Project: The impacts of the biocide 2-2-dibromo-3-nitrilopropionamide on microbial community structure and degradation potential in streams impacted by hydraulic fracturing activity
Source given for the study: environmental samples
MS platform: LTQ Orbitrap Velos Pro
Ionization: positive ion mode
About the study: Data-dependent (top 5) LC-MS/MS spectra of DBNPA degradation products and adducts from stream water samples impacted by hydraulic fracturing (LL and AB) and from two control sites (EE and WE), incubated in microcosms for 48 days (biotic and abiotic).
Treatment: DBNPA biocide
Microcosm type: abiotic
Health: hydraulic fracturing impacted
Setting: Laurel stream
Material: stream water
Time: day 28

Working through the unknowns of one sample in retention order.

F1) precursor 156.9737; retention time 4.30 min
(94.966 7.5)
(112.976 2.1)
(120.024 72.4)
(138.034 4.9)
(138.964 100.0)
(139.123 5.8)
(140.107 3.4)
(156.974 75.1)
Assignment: Precursor loses H2O to 138.964.

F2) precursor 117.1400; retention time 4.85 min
(55.907 3.3)
(71.000 3.4)
(72.081 4.3) [C4H10N+]
(76.039 5.6)
(83.966 3.2)
(87.975 2.9)
(87.977 2.9)
(88.959 3.7)
(91.904 3.5)
(99.055 4.7)
(99.100 20.0)
(100.112 100.0) [C6H14N+]
(105.059 3.6)
(114.945 3.4)
Assignment: C6H17N2+; most likely C6H16N2 as [M+H]+. No structure assigned. Likely class: Organonitrogen compounds. (p = 0.79)

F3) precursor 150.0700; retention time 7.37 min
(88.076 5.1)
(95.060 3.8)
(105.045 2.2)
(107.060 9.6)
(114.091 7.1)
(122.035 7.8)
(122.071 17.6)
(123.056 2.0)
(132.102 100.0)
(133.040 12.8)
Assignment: Fragments with one fitting formula: 88.076 C4H10NO+.
